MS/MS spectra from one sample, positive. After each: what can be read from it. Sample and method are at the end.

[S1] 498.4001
481.374 6 C25H53O8+ (loss of NH3)
273.243 14 C16H33O3+
229.217 19 C14H29O2+
195.123 5 C8H19O5+
185.190 6 C12H25O+
177.112 10 C8H17O4+
141.164 7 C10H21+
133.086 21 C6H13O3+
131.107 12 C7H15O2+
117.091 8 C6H13O2+
99.117 5 C7H15+
89.060 100 C4H9O2+
87.044 9 C4H7O2+
85.101 51 C6H13+
83.086 7 C6H11+
What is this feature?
[M+NH4]+ of C25H52O8; a weak lead is CCCCCCCCCCCOCCOCCOCCOCCOCCOCCOCCO or something close to it. Class: Organooxygen compounds. (p = 0.51). Elutes at 636 s.

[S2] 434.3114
399.252 48
223.150 40
165.127 36 C11H17O+
163.112 41 C11H15O+
159.117 44 C12H15+
157.101 45 C12H13+
151.076 42 C9H11O2+
149.097 44 C10H13O+
147.117 42 C11H15+
145.102 58 C11H13+
137.096 51 C9H13O+
135.117 53 C10H15+
135.081 44 C9H11O+
133.101 70 C10H13+
131.086 52 C10H11+
125.096 59 C8H13O+
123.116 41 C9H15+
123.081 46 C8H11O+
121.101 73 C9H13+
121.065 36 C8H9O+
119.086 81 C9H11+
115.075 38 C6H11O2+
111.080 36 C7H11O+
109.101 82 C8H13+
109.065 47 C7H9O+
107.086 97 C8H11+
105.070 52 C8H9+
97.065 43 C6H9O+
95.086 94 C7H11+
95.049 53 C6H7O+
93.070 76 C7H9+
91.054 37 C7H7+
85.065 42 C5H9O+
83.086 45 C6H11+
81.070 100 C6H9+
79.054 38 C6H7+
Annotation?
C22H44NO7+; most likely C22H40O7 as [M+NH4]+. No structure assigned. (p = 0.84). Elutes at 637 s.

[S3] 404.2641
259.154 18 C13H23O5+
185.081 77 C9H13O4+
157.013 7 C6H5O5+
139.003 3
129.018 100 C5H5O4+
111.008 4 C5H3O3+
What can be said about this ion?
C20H38NO7+; most likely C20H34O7 as [M+NH4]+. No structure assigned. Class: Carboxylic acids and derivatives. (p = 0.86). Elutes at 637 s.

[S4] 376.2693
345.228 11 C18H33O6+ (loss of CH5N)
299.200 4
243.138 4
217.143 3
203.128 100 C10H19O4+
189.112 35 C9H17O4+
185.117 9 C10H17O3+
175.097 9 C8H15O4+
171.102 7 C9H15O3+
157.122 11 C9H17O2+
157.086 12 C8H13O3+
153.127 3
153.091 15 C9H13O2+
143.107 6 C8H15O2+
143.070 16 C7H11O3+
139.112 5 C9H15O+
139.076 9 C8H11O2+
135.117 4
135.081 13 C9H11O+
129.091 4
125.096 56 C8H13O+
125.060 8 C7H9O2+
121.101 4
111.081 21 C7H11O+
109.101 4
107.086 17 C8H11+
97.101 33 C7H13+
97.065 4
95.086 4
93.070 5 C7H9+
83.086 18 C6H11+
81.070 6 C6H9+
79.054 5 C6H7+
Best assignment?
C19H38NO6+; most likely C19H34O6 as [M+NH4]+. No structure assigned. (p = 0.89). Elutes at 637 s.

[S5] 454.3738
437.347 10 C23H49O7+ (loss of NH3)
287.258 5
273.243 6
229.217 21 C14H29O2+
191.128 3
185.190 5 C12H25O+
177.112 7 C8H17O4+
147.102 4
141.164 5 C10H21+
133.086 18 C6H13O3+
131.107 15 C7H15O2+
117.091 3
99.117 4
89.060 100 C4H9O2+
87.081 4
87.044 7 C4H7O2+
85.101 41 C6H13+
83.086 6 C6H11+
What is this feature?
[M+NH4]+ of C23H48O7; a weak lead is CCCCCCCCCCCOCCOCCOCCOCCOCCOCCO or something close to it. Class: Organooxygen compounds. (p = 0.51). Elutes at 638 s.

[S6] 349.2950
349.295 4 C19H41O5+ (precursor)
273.243 4
229.216 3
191.128 3
185.190 6 C12H25O+
151.097 3
141.164 10 C10H21+
133.086 27
117.091 8 C6H13O2+
103.075 7 C5H11O2+
99.117 8 C7H15+
97.101 5 C7H13+
89.060 87
87.081 3
87.044 10 C4H7O2+
85.101 100 C6H13+
83.086 13 C6H11+
What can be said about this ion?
C19H41O5+; most likely C19H40O5 as [M+H]+. No structure assigned. (p = 1.00). Elutes at 639 s.
Candidates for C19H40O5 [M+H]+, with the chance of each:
- CCCCCCCCCCOCCOCCOCCOCC(C)O (in silico): 0.08
- CCCCCCCCCCOCC(C)OCCOCCOCCO (in silico): 0.03
- CCCCCCCCCCOCCOCCOCCOCCCO (in silico): 0.03
- other: 0.86

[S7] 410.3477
393.322 21 C21H45O6+ (loss of NH3)
287.259 5
273.243 8
243.232 8
229.217 18
191.128 3
185.190 7 C12H25O+
177.112 3
151.097 4
147.102 5 C7H15O3+
141.164 9 C10H21+
133.086 19
131.107 12 C7H15O2+
117.091 4
103.075 6 C5H11O2+
99.117 6 C7H15+
89.060 100
87.081 8 C5H11O+
87.044 8 C4H7O2+
85.101 62 C6H13+
83.086 8 C6H11+
What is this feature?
[M+NH4]+ of C21H44O6; a weak lead is 2-[2-[2-[2-(2-undecoxyethoxy)ethoxy]ethoxy]ethoxy]ethanol, CCCCCCCCCCCOCCOCCOCCOCCOCCO or something close to it. (p = 0.51). Elutes at 639 s.

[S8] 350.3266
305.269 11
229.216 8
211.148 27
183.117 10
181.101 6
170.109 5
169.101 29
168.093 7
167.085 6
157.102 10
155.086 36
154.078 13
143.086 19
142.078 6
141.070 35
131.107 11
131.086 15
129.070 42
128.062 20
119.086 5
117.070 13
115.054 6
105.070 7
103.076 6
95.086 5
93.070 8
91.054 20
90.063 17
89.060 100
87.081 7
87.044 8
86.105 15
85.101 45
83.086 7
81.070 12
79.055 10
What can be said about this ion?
Ion formula C19H44NO4+; adduct and structure open. A better scan would help confirm this. Elutes at 641 s.

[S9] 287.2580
269.227 9
269.191 17
255.175 11
227.179 11
227.144 18
213.164 13
213.128 15
199.148 9
199.112 8
185.133 16
185.081 10
173.133 12
171.117 14
159.117 15
157.101 12
147.118 9 C11H15+
145.101 15
133.101 14 C10H13+
131.107 10 C7H15O2+
131.086 12
129.018 75
123.117 9 C9H15+
123.081 8 C8H11O+
121.101 13 C9H13+
119.086 15 C9H11+
109.101 16 C8H13+
107.086 14 C8H11+
105.070 12 C8H9+
95.086 17 C7H11+
93.070 10 C7H9+
89.060 100
87.044 35 C4H7O2+
85.101 39 C6H13+
85.065 13 C5H9O+
83.086 10 C6H11+
81.070 15 C6H9+
Best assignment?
Tentative composition C17H35O3+. (p = 0.58). Elutes at 641 s.

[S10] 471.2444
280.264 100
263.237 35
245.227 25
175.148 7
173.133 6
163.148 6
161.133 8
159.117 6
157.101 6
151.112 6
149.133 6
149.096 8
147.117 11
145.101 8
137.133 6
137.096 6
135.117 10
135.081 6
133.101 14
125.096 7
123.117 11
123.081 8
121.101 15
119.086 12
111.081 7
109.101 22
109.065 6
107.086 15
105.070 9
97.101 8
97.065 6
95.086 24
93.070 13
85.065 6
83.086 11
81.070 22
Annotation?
Low-mass fragments fit 173.133 C13H17+, 163.148 C12H19+, 161.133 C12H17+, 159.117 C12H15+, 157.101 C12H13+, 151.112 C10H15O+, 149.133 C11H17+, 149.096 C10H13O+, 147.117 C11H15+, 145.101 C11H13+, 137.133 C10H17+, 137.096 C9H13O+, 135.117 C10H15+, 135.081 C9H11O+, 133.101 C10H13+, 125.096 C8H13O+, 123.117 C9H15+, 123.081 C8H11O+, 121.101 C9H13+, 119.086 C9H11+, 111.081 C7H11O+, 109.101 C8H13+, 109.065 C7H9O+, 107.086 C8H11+, 105.070 C8H9+, 97.101 C7H13+, 97.065 C6H9O+, 95.086 C7H11+, 93.070 C7H9+, 85.065 C5H9O+, 83.086 C6H11+, 81.070 C6H9+. No formula scored well. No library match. Elutes at 642 s.

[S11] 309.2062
295.191 28 C17H27O4+ (loss of CH2)
277.215 5
277.181 47 C17H25O3+ (loss of CH4O)
253.122 3
249.185 13 C16H25O2+ (loss of C2H4O2)
235.112 5
231.175 15 C16H23O+ (loss of C2H6O3)
221.190 3
213.164 4 C16H21+ (loss of C2H8O4)
203.180 9 C15H23+
193.122 4
179.107 4 C11H15O2+
175.112 7 C12H15O+
165.091 3
163.112 4 C11H15O+
161.133 3
161.096 7 C11H13O+
151.076 3
149.096 5 C10H13O+
147.117 7 C11H15+
137.060 100 C8H9O2+
135.117 6 C10H15+
135.081 3
133.101 5 C10H13+
125.060 4 C7H9O2+
123.117 4
121.101 6 C9H13+
119.086 4
111.044 14 C6H7O2+
109.101 5 C8H13+
109.065 4 C7H9O+
107.086 5 C8H11+
95.086 6 C7H11+
93.070 5 C7H9+
81.070 10 C6H9+
Annotation?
C18H29O4+; most likely C18H28O4 as [M+H]+. No structure assigned. (p = 0.80). Elutes at 644 s.

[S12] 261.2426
243.175 9
233.153 4
229.159 7
215.180 4
201.164 10
201.127 8
191.107 7
187.148 11
187.112 7
183.117 5
173.133 6
173.096 6
163.076 4
159.117 12
159.081 4
149.096 5
147.117 7
145.101 11
135.081 4
133.101 10
131.086 9
121.101 6 C9H13+
119.086 9
117.055 5
109.101 6 C8H13+
107.086 8 C8H11+
105.070 8
103.075 13 C5H11O2+
99.117 4
95.086 6 C7H11+
93.070 7 C7H9+
89.060 5
87.081 9 C5H11O+
85.101 100 C6H13+
83.086 4 C6H11+
81.070 8 C6H9+
What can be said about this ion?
Tentative composition C15H33O3+. (p = 0.51). Elutes at 644 s.

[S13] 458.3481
441.322 24 C25H45O6+ (loss of NH3)
315.181 100 C16H27O6+
291.232 21
271.153 4
247.206 22 C17H27O+
227.127 6 C12H19O4+
209.117 23 C12H17O3+
191.107 3
177.112 11
165.091 55 C10H13O2+
163.112 4 C11H15O+
149.096 5 C10H13O+
147.081 13 C10H11O+
139.075 3
135.081 4 C9H11O+
133.086 66
121.101 4 C9H13+
121.065 80 C8H9O+
119.086 4 C9H11+
109.101 3
107.086 4 C8H11+
95.086 5 C7H11+
95.049 4 C6H7O+
93.070 11 C7H9+
91.054 4 C7H7+
89.060 85
87.044 4 C4H7O2+
85.101 24 C6H13+
81.070 4 C6H9+
Which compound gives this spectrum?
[M+NH4]+ of C25H44O6; a weak lead is CCCCCCCCCc1ccc(OCCOCCOCCOCCOCCO)cc1 or something close to it. Class: Benzene and substituted derivatives. (p = 0.51). Elutes at 646 s.
Candidates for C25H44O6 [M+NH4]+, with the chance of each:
- CCCCCCC(C)(C)c1ccc(OCCOCCOCCOCCOCCO)cc1: 0.28
- CCCCCCCCCc1ccc(OCCOCCOCCOCCOCCO)cc1: 0.14
- other: 0.58

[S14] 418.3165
401.220 35
400.234 61
372.042 32
341.211 32
201.112 100 C10H17O4+
183.102 47 C10H15O3+
165.091 20 C10H13O2+
161.082 19 C7H13O4+
149.096 22 C10H13O+
147.118 25 C11H15+
147.066 43 C6H11O4+
145.101 28 C11H13+
137.096 19 C9H13O+
135.117 36 C10H15+
135.081 24 C9H11O+
133.102 39 C10H13+
129.055 76 C6H9O3+
125.096 25 C8H13O+
123.081 29 C8H11O+
121.101 37 C9H13+
119.086 34 C9H11+
115.075 21 C6H11O2+
111.081 22 C7H11O+
111.044 67 C6H7O2+
109.101 43 C8H13+
109.065 28 C7H9O+
107.086 39 C8H11+
105.070 29 C8H9+
101.060 30 C5H9O2+
97.065 23 C6H9O+
95.086 54 C7H11+
95.049 21 C6H7O+
93.070 40 C7H9+
91.054 19 C7H7+
85.065 20 C5H9O+
81.070 51 C6H9+
What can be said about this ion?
C22H44NO6+; most likely C22H40O6 as [M+NH4]+. No structure assigned. (p = 0.78). Elutes at 652 s.

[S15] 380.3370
363.311 14 C20H43O5+ (loss of NH3)
287.258 7 C17H35O3+ (loss of C3H11NO2)
247.227 7 C14H31O3+
229.216 10
223.118 33
191.092 3
163.097 10 C7H15O4+
147.102 4
133.086 4
131.107 9 C7H15O2+
117.091 4 C6H13O2+
117.055 100 C5H9O3+
107.070 18 C4H11O3+
103.075 5 C5H11O2+
89.060 85
87.044 13 C4H7O2+
85.101 32 C6H13+
83.086 5 C6H11+
What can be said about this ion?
[M+NH4]+ of C20H42O5; a weak lead is 3,6,9,12-Tetraoxatetracosan-1-ol, CCCCCCCCCCCCOCCOCCOCCOCCO or something close to it. Class: Organooxygen compounds. (p = 0.67). Elutes at 652 s.
Candidates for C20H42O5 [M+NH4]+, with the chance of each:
- 3,6,9,12-Tetraoxatetracosan-1-ol, CCCCCCCCCCCCOCCOCCOCCOCCO: 0.67
- 2-[2-[2-[2-(3-methylundecoxy)ethoxy]ethoxy]ethoxy]ethanol, CCCCCCCCC(C)CCOCCOCCOCCOCCO: 0.03
- other: 0.30

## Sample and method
Source given for the study: environmental samples
MS platform: Q Exactive
Study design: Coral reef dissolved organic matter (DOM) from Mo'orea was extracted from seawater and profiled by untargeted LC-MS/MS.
Method: Q Exactive LC-MS/MS, PPL extract
Setting: coral reef, Mo'orea
Material: seawater DOM (PPL extract)
Data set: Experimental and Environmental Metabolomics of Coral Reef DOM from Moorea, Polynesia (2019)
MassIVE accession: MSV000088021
